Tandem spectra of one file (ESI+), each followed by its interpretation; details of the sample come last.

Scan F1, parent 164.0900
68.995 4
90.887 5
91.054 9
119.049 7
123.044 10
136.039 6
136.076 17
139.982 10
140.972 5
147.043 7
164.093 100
Formula: undetermined. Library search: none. Elutes at 1.0 min.

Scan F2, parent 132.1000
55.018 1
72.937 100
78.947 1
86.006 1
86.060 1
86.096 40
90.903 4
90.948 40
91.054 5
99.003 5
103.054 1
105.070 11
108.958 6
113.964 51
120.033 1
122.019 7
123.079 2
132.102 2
Likely formula C6H13NO2 ([M+H]+, ion C6H14NO2+). Much of the strong signal is not assigned to this ion. Elutes at 2.1 min.

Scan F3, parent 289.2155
51.050 5
65.923 6
69.070 7 C5H9+
81.070 32 C6H9+
95.086 35 C7H11+
99.044 9 C5H7O2+
105.070 11 C8H9+
107.086 17 C8H11+
109.101 31 C8H13+
119.086 11 C9H11+
121.101 30 C9H13+
133.101 15 C10H13+
145.101 9 C11H13+
147.117 37 C11H15+
149.133 9 C11H17+
153.860 8
159.117 8 C12H15+
161.132 16 C12H17+
163.075 9 C10H11O2+
174.816 7
175.148 12 C13H19+
271.206 10 C19H27O+
289.216 100 C19H29O2+ (precursor)
Ion formula C19H29O2+; adduct and structure open. This scan alone may not settle the call. Elutes at 6.8 min.

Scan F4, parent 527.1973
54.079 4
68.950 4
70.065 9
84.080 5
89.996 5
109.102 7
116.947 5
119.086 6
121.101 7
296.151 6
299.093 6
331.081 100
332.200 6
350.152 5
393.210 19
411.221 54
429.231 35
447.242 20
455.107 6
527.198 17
Neutral losses: SO3 to 447.242. Low-mass fragments fit 121.101 C9H13+, 119.086 C9H11+, 109.102 C8H13+, 84.080 C5H10N+, 70.065 C4H8N+. Formula: undetermined. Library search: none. Elutes at 4.5 min.

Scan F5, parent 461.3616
81.070 10 C6H9+
95.086 31 C7H11+
143.023 6
149.096 11 C10H13O+
165.091 100 C10H13O2+
287.026 8
294.019 8
300.310 8
430.823 7
Tentatively 13'-carboxy-alpha-tocopherol, Cc1c(C)c2c(c(C)c1O)CCC(C)(CCCC(C)CCCC(C)CCCC(C)C(=O)O)O2 or a related isomer (C29H48O4, [M+H]+). Elutes at 7.1 min.
Ranked candidates for C29H48O4 [M+H]+: 13'-carboxy-alpha-tocopherol, Cc1c(C)c2c(c(C)c1O)CCC(C)(CCCC(C)CCCC(C)CCCC(C)C(=O)O)O2 (0.52); other (0.48)

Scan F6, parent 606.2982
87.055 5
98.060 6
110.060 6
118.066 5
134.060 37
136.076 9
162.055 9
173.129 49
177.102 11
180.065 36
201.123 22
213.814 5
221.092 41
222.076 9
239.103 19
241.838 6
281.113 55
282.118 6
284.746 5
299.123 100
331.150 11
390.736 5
Low-mass fragments fit 136.076 C8H10NO+, 118.066 C8H8N+, 110.060 C6H8NO+, 98.060 C5H8NO+, 87.055 C3H7N2O+. Formula: undetermined. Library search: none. Elutes at 0.7 min.

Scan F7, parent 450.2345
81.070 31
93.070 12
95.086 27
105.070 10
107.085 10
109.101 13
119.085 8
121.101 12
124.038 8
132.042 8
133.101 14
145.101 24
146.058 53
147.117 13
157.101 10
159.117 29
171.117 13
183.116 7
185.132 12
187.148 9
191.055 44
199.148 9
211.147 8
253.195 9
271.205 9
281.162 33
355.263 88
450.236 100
Low-mass fragments fit 171.117 C13H15+, 159.117 C12H15+, 157.101 C12H13+, 147.117 C11H15+, 145.101 C11H13+, 133.101 C10H13+, 121.101 C9H13+, 119.085 C9H11+, 109.101 C8H13+, 107.085 C8H11+, 105.070 C8H9+, 95.086 C7H11+, 93.070 C7H9+, 81.070 C6H9+. Formula: undetermined. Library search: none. Elutes at 4.6 min.

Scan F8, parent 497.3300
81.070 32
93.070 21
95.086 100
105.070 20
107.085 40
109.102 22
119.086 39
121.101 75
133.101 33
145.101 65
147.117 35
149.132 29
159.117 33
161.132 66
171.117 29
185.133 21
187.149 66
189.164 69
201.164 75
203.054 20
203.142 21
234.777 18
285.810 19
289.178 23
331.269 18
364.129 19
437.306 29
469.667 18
Low-mass fragments fit 171.117 C13H15+, 161.132 C12H17+, 159.117 C12H15+, 149.132 C11H17+, 147.117 C11H15+, 145.101 C11H13+, 133.101 C10H13+, 121.101 C9H13+, 119.086 C9H11+, 107.085 C8H11+, 105.070 C8H9+, 95.086 C7H11+, 93.070 C7H9+, 81.070 C6H9+. Tentative formulas, best first: C24H49O10+, score 0.16; C28H49O5S+, score 0.15. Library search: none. Elutes at 5.9 min.

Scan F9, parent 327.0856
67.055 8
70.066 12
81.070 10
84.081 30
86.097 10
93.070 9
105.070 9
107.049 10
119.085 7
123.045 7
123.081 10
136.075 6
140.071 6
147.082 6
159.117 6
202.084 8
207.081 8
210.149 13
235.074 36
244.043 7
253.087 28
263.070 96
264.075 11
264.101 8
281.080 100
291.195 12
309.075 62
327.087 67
Neutral losses: H2O to 309.075, CH2O2 to 281.080, CH2O2 + H2O to 263.070. Low-mass fragments fit 159.117 C12H15+, 140.071 C7H10NO2+, 136.075 C8H10NO+, 123.081 C8H11O+, 123.045 C7H7O2+, 119.085 C9H11+, 107.049 C7H7O+, 105.070 C8H9+, 93.070 C7H9+, 86.097 C5H12N+, 84.081 C5H10N+, 81.070 C6H9+, 70.066 C4H8N+, 67.055 C5H7+. Often a marker: 84.081 (lysine or pipecolate immonium); isomers are possible. Formula: undetermined. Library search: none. Elutes at 3.1 min.

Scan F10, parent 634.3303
57.959 4
64.079 4
65.001 4
70.066 8 C4H8N+
72.081 5 C4H10N+
86.097 41 C5H12N+
98.060 6 C5H8NO+
134.060 38 C8H8NO+
136.076 10 C8H10NO+
151.086 7 C8H11N2O+
162.056 5
177.102 6 C10H13N2O+
178.086 7 C10H12NO2+
180.065 40 C9H10NO3+
187.144 13 C9H19N2O2+
191.103 7 C7H15N2O4+
201.087 8 C8H13N2O4+
215.139 28 C10H19N2O3+
220.923 5
221.093 36
239.103 24 C11H15N2O4+
260.058 6
281.114 52 C13H17N2O5+
299.124 100 C13H19N2O6+
300.125 7
331.150 11 C14H23N2O7+
598.498 6
Tentative composition C27H48N5O12+. Elutes at 2.1 min.

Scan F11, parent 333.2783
67.055 5 C5H7+
69.070 5 C5H9+
79.054 4
81.070 13 C6H9+
93.070 5 C7H9+
95.049 4 C6H7O+
95.086 18 C7H11+
123.044 100 C7H7O2+
137.060 4
145.101 4 C11H13+
163.076 6 C10H11O2+
203.071 6
277.144 14
283.737 3
333.281 13 C22H37O2+ (precursor)
Tentative composition C22H37O2+. Elutes at 6.3 min.
Ranked candidates for C22H36O2 [M+H]+: 2-hexadecylcyclohexa-2,5-diene-1,4-dione, CCCCCCCCCCCCCCCCC1=CC(=O)C=CC1=O (0.13); 5-[(Z)-hexadec-8-enyl]benzene-1,3-diol, CCCCCCCC=CCCCCCCCc1cc(O)cc(O)c1 (0.08); other (0.79)

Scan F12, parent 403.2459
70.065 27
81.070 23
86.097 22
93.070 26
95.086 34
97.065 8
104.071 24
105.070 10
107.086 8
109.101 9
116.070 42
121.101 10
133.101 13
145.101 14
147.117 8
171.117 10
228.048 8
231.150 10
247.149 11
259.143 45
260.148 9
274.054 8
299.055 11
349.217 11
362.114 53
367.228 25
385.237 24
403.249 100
Low-mass fragments fit 171.117 C13H15+, 147.117 C11H15+, 145.101 C11H13+, 133.101 C10H13+, 121.101 C9H13+, 116.070 C5H10NO2+, 109.101 C8H13+, 107.086 C8H11+, 105.070 C8H9+, 104.071 C4H10NO2+, 97.065 C6H9O+, 95.086 C7H11+, 93.070 C7H9+, 86.097 C5H12N+, 81.070 C6H9+, 70.065 C4H8N+. Often a marker: 86.097 (leucine or isoleucine immonium), 70.065 (proline immonium); isomers are possible. Formula: undetermined. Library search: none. Elutes at 4.3 min.

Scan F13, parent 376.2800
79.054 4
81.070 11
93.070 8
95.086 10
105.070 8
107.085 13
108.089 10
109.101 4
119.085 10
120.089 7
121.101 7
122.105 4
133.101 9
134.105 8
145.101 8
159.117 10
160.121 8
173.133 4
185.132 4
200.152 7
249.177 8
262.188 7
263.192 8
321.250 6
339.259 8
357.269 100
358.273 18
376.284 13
Low-mass fragments fit 159.117 C12H15+, 145.101 C11H13+, 133.101 C10H13+, 121.101 C9H13+, 119.085 C9H11+, 107.085 C8H11+, 105.070 C8H9+, 95.086 C7H11+, 93.070 C7H9+, 81.070 C6H9+. Formula: undetermined. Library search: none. Elutes at 4.4 min.

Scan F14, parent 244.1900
55.055 11 C4H7+
81.070 21 C6H9+
91.054 12 C7H7+
93.070 11 C7H9+
95.086 25 C7H11+
105.070 36 C8H9+
107.086 13 C8H11+
119.085 39 C9H11+
121.101 29 C9H13+
123.044 45 C7H7O2+
131.085 13 C10H11+
133.065 32 C9H9O+
134.068 12
135.117 13 C10H15+
143.085 26
145.101 100 C11H13+
147.117 24 C11H15+
157.102 60
159.117 27 C12H15+
161.132 28 C12H17+
171.117 26
173.133 11 C13H17+
183.117 41
185.132 83
199.148 58
209.132 22
216.049 11
227.144 12
Tentative composition C13H26NO3+. This ion alone may not settle the call. Elutes at 4.4 min.

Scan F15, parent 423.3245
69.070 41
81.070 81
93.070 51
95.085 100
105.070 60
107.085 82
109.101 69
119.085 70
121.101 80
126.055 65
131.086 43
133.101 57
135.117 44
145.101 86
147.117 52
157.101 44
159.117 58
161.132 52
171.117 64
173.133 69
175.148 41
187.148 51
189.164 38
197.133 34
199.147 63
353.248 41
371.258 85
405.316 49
Low-mass fragments fit 173.133 C13H17+, 171.117 C13H15+, 161.132 C12H17+, 159.117 C12H15+, 157.101 C12H13+, 147.117 C11H15+, 145.101 C11H13+, 135.117 C10H15+, 133.101 C10H13+, 131.086 C10H11+, 126.055 C6H8NO2+, 121.101 C9H13+, 119.085 C9H11+, 109.101 C8H13+, 107.085 C8H11+, 105.070 C8H9+, 95.085 C7H11+, 93.070 C7H9+, 81.070 C6H9+, 69.070 C5H9+. Formula: undetermined. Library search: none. Elutes at 4.4 min.

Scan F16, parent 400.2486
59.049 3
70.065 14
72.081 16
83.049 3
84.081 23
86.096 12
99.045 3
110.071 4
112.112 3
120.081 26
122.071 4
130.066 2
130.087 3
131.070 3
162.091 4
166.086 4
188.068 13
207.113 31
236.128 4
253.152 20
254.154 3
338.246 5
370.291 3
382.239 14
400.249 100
Neutral losses: H2O to 382.239. Low-mass fragments fit 131.070 C6H11O3+, 130.087 C6H12NO2+, 130.066 C9H8N+, 122.071 C6H8N3+, 120.081 C8H10N+, 112.112 C7H14N+, 110.071 C5H8N3+, 99.045 C5H7O2+, 86.096 C5H12N+, 84.081 C5H10N+, 83.049 C5H7O+, 72.081 C4H10N+, 70.065 C4H8N+, 59.049 C3H7O+. Often a marker: 120.081 (phenylalanine immonium), 86.096 (leucine or isoleucine immonium), 84.081 (lysine or pipecolate immonium); isomers are possible. Formula: undetermined. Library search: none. Elutes at 3.2 min.

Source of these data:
Source: Mus musculus
Mass spectrometer: Q Exactive
Preparation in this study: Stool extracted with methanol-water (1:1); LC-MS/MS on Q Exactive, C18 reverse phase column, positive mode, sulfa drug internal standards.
Latitude and longitude as deposited: 42.06 N, 87.67 W
Strain: C57BL/6N
Time: pre sleep deprivation
Treatment: BBS (control)
Extract: methanol-water (1:1)
Material: stool
Sleep: ad libitum
Method: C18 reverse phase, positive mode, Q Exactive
Dataset: ONR Primary - Stool
